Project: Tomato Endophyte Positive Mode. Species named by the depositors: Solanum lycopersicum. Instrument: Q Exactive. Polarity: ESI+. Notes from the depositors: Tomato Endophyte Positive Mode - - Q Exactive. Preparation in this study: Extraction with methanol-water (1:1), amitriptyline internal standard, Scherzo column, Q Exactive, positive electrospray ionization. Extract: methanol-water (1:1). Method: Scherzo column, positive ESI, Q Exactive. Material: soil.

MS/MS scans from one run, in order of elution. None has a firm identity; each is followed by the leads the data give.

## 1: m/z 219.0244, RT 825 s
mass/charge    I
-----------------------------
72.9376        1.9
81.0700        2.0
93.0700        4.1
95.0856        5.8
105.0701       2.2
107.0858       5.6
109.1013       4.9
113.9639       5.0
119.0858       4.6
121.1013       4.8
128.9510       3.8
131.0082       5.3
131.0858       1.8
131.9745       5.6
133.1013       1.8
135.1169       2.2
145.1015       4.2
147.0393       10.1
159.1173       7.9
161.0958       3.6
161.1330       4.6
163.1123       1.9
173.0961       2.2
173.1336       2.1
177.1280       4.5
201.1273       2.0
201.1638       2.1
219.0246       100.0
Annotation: Reads as iron adduct ion (FeC6H15N2OS+). A better scan would help confirm this.

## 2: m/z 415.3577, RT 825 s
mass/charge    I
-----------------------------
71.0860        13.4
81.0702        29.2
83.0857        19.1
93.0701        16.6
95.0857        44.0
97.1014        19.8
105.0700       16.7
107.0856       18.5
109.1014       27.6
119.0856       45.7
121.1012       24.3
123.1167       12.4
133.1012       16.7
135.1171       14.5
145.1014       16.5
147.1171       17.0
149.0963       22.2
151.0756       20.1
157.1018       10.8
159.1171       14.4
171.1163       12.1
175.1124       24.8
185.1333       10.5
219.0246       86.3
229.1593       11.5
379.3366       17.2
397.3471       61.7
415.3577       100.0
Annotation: Likely formula C28H46O2 ([M+H]+, ion C28H47O2+). Class: Steroids and steroid derivatives.
Fragment ions: 71.0860 C5H11+ | 81.0702 C6H9+ | 83.0857 C6H11+ | 93.0701 C7H9+ | 95.0857 C7H11+ | 97.1014 C7H13+ | 105.0700 C8H9+ | 107.0856 C8H11+ | 109.1014 C8H13+ | 119.0856 C9H11+ | 121.1012 C9H13+ | 123.1167 C9H15+ | 133.1012 C10H13+ | 135.1171 C10H15+ | 145.1014 C11H13+ | 147.1171 C11H15+ | 149.0963 C10H13O+ | 151.0756 C9H11O2+ | 157.1018 C12H13+ | 159.1171 C12H15+ | 171.1163 C13H15+ | 175.1124 C12H15O+ | 185.1333 C14H17+ | 229.1593 C16H21O+ (C12H26O lost) | 379.3366 C28H43+ (2 H2O lost) | 397.3471 C28H45O+ (H2O lost) | 415.3577 precursor

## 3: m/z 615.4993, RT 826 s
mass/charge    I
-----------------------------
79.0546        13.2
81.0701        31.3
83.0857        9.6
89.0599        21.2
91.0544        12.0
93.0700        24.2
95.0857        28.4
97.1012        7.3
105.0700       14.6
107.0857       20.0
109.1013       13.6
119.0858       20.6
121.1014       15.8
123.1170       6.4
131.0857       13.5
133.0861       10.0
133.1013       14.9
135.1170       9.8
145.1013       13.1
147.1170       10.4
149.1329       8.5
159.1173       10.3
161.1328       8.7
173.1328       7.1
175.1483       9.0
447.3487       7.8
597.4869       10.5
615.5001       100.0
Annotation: Likely formula C39H66O5 ([M+H]+, ion C39H67O5+). A better scan would help confirm this.
Fragment ions: 79.0546 C6H7+ | 81.0701 C6H9+ | 83.0857 C6H11+ | 91.0544 C7H7+ | 93.0700 C7H9+ | 95.0857 C7H11+ | 97.1012 C7H13+ | 105.0700 C8H9+ | 107.0857 C8H11+ | 109.1013 C8H13+ | 119.0858 C9H11+ | 121.1014 C9H13+ | 123.1170 C9H15+ | 131.0857 C10H11+ | 133.1013 C10H13+ | 135.1170 C10H15+ | 145.1013 C11H13+ | 147.1170 C11H15+ | 149.1329 C11H17+ | 159.1173 C12H15+ | 161.1328 C12H17+ | 173.1328 C13H17+ | 175.1483 C13H19+ | 447.3487 C28H47O4+ (C11H20O lost) | 597.4869 C39H65O4+ (H2O lost) | 615.5001 precursor
